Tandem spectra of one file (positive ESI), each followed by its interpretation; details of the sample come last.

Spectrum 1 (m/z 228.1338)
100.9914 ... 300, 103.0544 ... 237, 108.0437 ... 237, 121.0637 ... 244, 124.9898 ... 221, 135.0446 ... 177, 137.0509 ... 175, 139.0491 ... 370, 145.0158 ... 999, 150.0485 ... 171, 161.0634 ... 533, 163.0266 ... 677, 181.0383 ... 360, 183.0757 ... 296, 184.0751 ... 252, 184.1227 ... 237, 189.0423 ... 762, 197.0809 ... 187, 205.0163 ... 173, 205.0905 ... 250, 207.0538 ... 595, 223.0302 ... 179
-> Mass differences fit C2H7N to 183.0757. By mass alone: 139.0491 C6H7N2O2+. Observed at 3.4 min.

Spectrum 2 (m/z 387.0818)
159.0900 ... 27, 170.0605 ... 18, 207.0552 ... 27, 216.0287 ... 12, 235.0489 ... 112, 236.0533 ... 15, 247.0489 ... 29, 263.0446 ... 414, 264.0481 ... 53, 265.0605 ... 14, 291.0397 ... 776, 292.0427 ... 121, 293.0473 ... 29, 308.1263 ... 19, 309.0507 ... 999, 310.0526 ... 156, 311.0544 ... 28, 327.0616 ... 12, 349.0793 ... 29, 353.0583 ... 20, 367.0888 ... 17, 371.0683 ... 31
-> Ranked ion formulas (unconfirmed): C18H15N2O8+ 0.28. Observed at 3.7 min.

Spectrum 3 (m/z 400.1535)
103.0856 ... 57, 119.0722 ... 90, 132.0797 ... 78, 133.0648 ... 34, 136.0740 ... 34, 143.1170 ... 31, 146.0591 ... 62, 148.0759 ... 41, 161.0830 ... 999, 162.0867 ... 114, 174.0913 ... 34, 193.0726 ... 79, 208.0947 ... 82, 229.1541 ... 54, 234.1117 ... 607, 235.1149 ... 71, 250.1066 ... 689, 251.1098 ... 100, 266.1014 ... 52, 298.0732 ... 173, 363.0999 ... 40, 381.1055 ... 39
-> By mass alone: 132.0797 C9H10N+, 103.0856 C4H11N2O+. Observed at 3.8 min.

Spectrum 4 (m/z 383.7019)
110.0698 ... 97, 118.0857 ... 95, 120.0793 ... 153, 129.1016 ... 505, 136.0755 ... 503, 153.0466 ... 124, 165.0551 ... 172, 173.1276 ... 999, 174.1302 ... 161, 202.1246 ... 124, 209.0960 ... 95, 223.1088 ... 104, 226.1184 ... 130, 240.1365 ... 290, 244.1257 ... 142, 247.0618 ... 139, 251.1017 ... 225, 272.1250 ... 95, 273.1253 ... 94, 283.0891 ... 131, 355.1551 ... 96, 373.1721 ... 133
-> By mass alone: 136.0755 C8H10NO+, 118.0857 C5H12NO2+. Observed at 2.8 min.

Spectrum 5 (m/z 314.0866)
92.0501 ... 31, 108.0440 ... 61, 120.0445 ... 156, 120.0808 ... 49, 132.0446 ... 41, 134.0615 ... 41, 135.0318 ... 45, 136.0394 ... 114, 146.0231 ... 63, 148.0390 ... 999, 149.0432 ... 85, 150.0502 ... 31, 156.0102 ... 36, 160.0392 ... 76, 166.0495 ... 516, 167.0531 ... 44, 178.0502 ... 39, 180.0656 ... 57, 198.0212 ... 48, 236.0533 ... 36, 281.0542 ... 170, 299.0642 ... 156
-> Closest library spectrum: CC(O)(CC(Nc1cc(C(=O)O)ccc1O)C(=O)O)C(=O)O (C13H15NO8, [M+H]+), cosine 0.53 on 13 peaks; too weak to name it. Observed at 3.0 min.

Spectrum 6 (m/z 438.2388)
113.0704 ... 41 "C5H9N2O+", 120.0821 ... 48, 129.1025 ... 52 "C6H13N2O+", 155.1171 ... 292 "C8H15N2O+", 172.1435 ... 106 "C8H18N3O+", 201.1232 ... 51 "C9H17N2O3+", 225.0909 ... 108 "C15H13O2+", 250.0877 ... 93, 251.0703 ... 205 "C16H11O3+", 252.0732 ... 54, 292.0980 ... 97, 293.0791 ... 120 "C18H13O4+", 308.1278 ... 60 "C19H18NO3+", 338.1730 ... 48 "C21H24NO3+", 339.1720 ... 75 "C23H21N3+•", 350.1383 ... 65 "C21H20NO4+", 363.1689 ... 116 "C22H23N2O3+", 364.1535 ... 99 "C22H22NO4+", 420.2274 ... 91 "C25H30N3O3+", 421.2121 ... 544 "C25H29N2O4+", 422.2162 ... 136, 438.2378 ... 999 "C25H32N3O4+ precursor"
-> Likely Lunarine, O=C1CCC23C=CC(=O)NCCCCNCCCNC(=O)C=Cc4ccc(c2c4)OC3C1 (C25H31N3O4, [M+H]+). Class: Coumarans. Observed at 3.6 min.
Possible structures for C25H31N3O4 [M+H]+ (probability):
- Lunarine, O=C1CCC23C=CC(=O)NCCCCNCCCNC(=O)C=Cc4ccc(c2c4)OC3C1 0.82
- O=C1CCC23C=CC(=O)NCCCNCCCCNC(=O)C=Cc4ccc(c2c4)OC3C1 0.11
- not listed 0.07

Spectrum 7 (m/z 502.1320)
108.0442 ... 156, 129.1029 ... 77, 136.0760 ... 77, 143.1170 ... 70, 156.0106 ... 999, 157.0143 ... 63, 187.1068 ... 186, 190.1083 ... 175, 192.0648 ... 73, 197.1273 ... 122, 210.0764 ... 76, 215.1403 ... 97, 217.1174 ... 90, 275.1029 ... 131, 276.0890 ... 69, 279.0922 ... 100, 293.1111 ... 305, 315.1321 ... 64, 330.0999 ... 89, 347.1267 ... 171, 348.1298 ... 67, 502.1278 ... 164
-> By mass alone: 136.0760 C8H10NO+, 108.0442 C6H6NO+. Observed at 3.3 min.

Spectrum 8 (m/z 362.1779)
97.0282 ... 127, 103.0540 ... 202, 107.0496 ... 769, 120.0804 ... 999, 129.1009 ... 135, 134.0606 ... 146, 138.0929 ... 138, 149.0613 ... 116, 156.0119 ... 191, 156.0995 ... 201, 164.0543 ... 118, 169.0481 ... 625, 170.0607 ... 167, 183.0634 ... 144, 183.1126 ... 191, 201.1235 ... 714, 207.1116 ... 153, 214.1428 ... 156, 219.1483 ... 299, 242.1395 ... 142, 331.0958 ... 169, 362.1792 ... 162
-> By mass alone: 120.0804 C8H10N+, 107.0496 C7H7O+, 103.0540 C8H7+. Observed at 3.8 min.

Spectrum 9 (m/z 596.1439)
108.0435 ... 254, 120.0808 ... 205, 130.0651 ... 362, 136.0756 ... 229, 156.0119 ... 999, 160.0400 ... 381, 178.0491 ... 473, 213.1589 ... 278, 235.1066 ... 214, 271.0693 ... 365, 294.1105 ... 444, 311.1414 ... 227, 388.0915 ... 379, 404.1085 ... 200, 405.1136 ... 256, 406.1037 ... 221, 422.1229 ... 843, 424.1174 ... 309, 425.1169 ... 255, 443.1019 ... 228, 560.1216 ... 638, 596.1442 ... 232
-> Mass differences fit 2 H2O to 560.1216. By mass alone: 136.0756 C8H10NO+, 130.0651 C9H8N+, 120.0808 C8H10N+. Observed at 3.6 min.

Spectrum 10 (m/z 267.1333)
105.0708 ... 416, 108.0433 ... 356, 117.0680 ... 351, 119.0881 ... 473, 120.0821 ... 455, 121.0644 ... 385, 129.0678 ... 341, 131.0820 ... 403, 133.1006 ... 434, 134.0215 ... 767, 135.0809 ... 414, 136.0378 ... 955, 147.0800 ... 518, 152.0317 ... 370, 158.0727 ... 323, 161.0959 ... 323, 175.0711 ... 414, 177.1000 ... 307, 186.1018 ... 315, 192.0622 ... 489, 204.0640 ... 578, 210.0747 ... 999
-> Ion formula probably C13H19N2O4+. The call may need more than this one scan. Observed at 3.2 min.

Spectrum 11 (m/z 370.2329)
95.0617 ... 200, 108.0421 ... 128, 110.0709 ... 921 "C5H8N3+", 120.0799 ... 354 "C8H10N+", 130.0658 ... 176, 132.0791 ... 351 "C9H10N+", 132.1001 ... 141, 136.0746 ... 310 "C8H10NO+", 144.0804 ... 354 "C10H10N+", 156.0753 ... 740 "C6H10N3O2+", 158.0847 ... 148, 159.0905 ... 986 "C10H11N2+", 160.0947 ... 121, 162.0536 ... 233 "C9H8NO2+", 170.0594 ... 263 "C11H8NO+", 179.0762 ... 96, 196.1448 ... 623, 197.1282 ... 324 "C10H17N2O2+", 215.1375 ... 122 "C10H19N2O3+", 324.2283 ... 413 "C17H30N3O3+", 325.2277 ... 141, 370.2322 ... 999
-> The ion is C18H32N3O5+. A better scan would help confirm this. Observed at 3.3 min.

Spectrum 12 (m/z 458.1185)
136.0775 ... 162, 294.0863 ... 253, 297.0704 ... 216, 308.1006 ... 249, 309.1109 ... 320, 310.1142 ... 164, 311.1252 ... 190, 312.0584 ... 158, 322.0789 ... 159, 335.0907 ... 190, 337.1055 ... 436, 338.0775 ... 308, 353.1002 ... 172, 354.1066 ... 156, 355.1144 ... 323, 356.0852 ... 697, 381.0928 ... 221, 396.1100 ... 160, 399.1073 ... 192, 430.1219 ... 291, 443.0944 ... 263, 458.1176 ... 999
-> Mass differences fit CO to 430.1219, C6H10O4 to 312.0584. Ranked ion formulas (unconfirmed): C22H24N3O4S2+ 0.21; C21H20N3O9+ 0.14. Observed at 2.9 min.

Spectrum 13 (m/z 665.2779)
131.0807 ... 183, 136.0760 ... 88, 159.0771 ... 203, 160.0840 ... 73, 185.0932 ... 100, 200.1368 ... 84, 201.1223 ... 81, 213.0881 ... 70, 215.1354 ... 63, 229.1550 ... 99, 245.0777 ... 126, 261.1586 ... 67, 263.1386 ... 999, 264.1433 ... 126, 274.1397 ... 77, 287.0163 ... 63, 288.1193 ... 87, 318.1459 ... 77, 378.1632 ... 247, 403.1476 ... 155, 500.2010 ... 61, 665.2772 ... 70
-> By mass alone: 136.0760 C8H10NO+, 131.0807 C5H11N2O2+. Observed at 3.7 min.

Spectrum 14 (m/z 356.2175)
107.0490 ... 269 "C7H7O+", 110.0243 ... 296, 110.0702 ... 999 "C5H8N3+", 120.0787 ... 389, 130.0645 ... 354 "C9H8N+", 132.1028 ... 305, 136.0752 ... 389 "C8H10NO+", 138.0920 ... 317, 141.1016 ... 339 "C7H13N2O+", 150.0540 ... 296 "C8H8NO2+", 152.0702 ... 331 "C8H10NO2+", 155.1176 ... 801 "C8H15N2O+", 166.0848 ... 268 "C9H12NO2+", 200.1398 ... 733, 215.1364 ... 532, 223.1518 ... 307, 234.1222 ... 354, 251.1477 ... 319, 277.1021 ... 284, 293.0906 ... 311, 321.0863 ... 771, 339.0972 ... 494
-> Ion formula probably C17H30N3O5+. This ion alone may not settle the call. Observed at 3.5 min.

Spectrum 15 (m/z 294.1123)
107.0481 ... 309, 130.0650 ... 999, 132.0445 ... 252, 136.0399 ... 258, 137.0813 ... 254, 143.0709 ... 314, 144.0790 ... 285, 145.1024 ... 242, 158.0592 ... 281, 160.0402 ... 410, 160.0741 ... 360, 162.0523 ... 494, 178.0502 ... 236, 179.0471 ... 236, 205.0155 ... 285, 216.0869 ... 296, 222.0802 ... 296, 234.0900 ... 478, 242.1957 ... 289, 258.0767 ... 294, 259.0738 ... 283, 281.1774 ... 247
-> Ion formula probably C18H16NO3+. This ion alone may not settle the call. Observed at 3.5 min.

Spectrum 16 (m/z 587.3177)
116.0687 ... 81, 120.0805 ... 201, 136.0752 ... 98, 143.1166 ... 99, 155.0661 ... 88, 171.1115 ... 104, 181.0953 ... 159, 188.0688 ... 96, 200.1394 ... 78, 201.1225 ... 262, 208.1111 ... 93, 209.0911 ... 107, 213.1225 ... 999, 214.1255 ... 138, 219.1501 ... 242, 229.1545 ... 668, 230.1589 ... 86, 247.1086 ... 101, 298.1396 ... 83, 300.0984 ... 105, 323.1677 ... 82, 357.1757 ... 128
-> By mass alone: 120.0805 C8H10N+. Observed at 3.4 min.

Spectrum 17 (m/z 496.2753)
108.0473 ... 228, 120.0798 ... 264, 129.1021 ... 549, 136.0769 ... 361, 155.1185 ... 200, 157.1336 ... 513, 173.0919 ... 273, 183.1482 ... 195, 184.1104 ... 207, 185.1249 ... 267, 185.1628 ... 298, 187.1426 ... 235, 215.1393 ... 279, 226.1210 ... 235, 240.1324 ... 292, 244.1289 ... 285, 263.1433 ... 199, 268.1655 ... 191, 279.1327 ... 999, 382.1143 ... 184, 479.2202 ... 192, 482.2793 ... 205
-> By mass alone: 157.1336 C8H17N2O+, 129.1021 C6H13N2O+, 120.0798 C8H10N+. Observed at 3.8 min.

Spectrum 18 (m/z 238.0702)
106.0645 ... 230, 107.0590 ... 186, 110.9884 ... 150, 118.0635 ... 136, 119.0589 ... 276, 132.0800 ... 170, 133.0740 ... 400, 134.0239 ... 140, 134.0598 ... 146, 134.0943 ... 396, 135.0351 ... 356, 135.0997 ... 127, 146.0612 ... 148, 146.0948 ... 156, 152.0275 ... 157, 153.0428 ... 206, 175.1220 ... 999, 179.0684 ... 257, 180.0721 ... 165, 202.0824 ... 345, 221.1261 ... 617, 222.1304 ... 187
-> Ion formula probably C11H12NO5+. Much of the strong signal is not assigned to this ion. Observed at 2.7 min.

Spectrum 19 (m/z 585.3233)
129.1016 ... 104 "C6H13N2O+", 136.0768 ... 134, 171.1124 ... 149 "C8H15N2O2+", 183.1507 ... 83, 185.0878 ... 82, 187.0710 ... 96, 187.1068 ... 72 "C8H15N2O3+", 201.1233 ... 118 "C9H17N2O3+", 212.1041 ... 64, 213.1216 ... 103 "C10H17N2O3+", 215.1373 ... 120 "C10H19N2O3+", 228.1355 ... 85, 229.1532 ... 999 "C11H21N2O3+", 230.1537 ... 121, 244.0929 ... 75, 259.0969 ... 64, 270.0982 ... 74 "C13H12N5O2+", 279.1671 ... 72, 299.0717 ... 66 "C9H11N6O6+", 357.1778 ... 120 "C17H27NO7+•", 454.2305 ... 104, 583.3007 ... 89
-> C26H45N6O9+; most likely C26H44N6O9 as [M+H]+. No structure assigned. Class: Polypeptides. A better scan would help confirm this. Observed at 3.5 min.

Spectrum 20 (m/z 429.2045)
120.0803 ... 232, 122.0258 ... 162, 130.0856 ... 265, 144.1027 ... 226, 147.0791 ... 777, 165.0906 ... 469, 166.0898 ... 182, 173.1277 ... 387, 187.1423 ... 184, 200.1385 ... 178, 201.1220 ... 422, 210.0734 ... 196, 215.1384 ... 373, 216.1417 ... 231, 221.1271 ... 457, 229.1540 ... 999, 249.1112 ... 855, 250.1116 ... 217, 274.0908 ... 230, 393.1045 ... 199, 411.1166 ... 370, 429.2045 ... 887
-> By mass alone: 120.0803 C8H10N+. Ranked ion formulas (unconfirmed): C20H33N2O6S+ 0.08. Observed at 3.2 min.

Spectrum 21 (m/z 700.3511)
156.1024 ... 41, 181.0962 ... 48 "C9H13N2O2+", 199.1053 ... 41, 201.1227 ... 277 "C9H17N2O3+", 213.1225 ... 83 "C10H17N2O3+", 227.1017 ... 52, 229.1176 ... 103, 229.1540 ... 999 "C11H21N2O3+", 230.1569 ... 141, 244.0916 ... 126, 256.1278 ... 86, 286.1412 ... 116, 287.1400 ... 43, 340.1840 ... 48 "C16H26N3O5+", 343.1600 ... 163, 359.1201 ... 51, 385.1706 ... 41, 426.2051 ... 41, 444.2119 ... 58, 472.2029 ... 151 "C19H30N5O9+", 473.2047 ... 70, 700.3503 ... 44 "C30H50N7O12+ precursor"
-> Ion formula probably C30H50N7O12+. Observed at 3.8 min.

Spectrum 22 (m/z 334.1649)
120.0789 ... 78, 143.1175 ... 64, 148.0757 ... 30, 166.0856 ... 38, 170.0720 ... 31, 186.0673 ... 28, 188.0471 ... 110 "C11H8O3+•", 194.0808 ... 44 "C10H12NO3+", 203.0688 ... 58 "C12H11O3+", 214.0633 ... 42, 216.0427 ... 30, 231.0642 ... 478 "C13H11O4+", 232.0693 ... 46, 242.0569 ... 158, 243.0611 ... 35, 249.1582 ... 37, 259.0583 ... 37, 260.0667 ... 351 "C14H12O5+•", 261.0714 ... 31, 275.0910 ... 999 "C15H15O5+", 276.0941 ... 196, 277.0980 ... 36
-> Ion formula probably C18H24NO5+. Observed at 3.8 min.

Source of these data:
Organisms in the study include: Homo sapiens, Rattus norvegicus
Acquired on: maXis
Preparation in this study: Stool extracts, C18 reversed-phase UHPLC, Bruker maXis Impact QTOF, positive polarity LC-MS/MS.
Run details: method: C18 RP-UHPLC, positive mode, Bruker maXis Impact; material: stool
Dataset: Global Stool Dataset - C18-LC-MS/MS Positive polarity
Tags: Stool
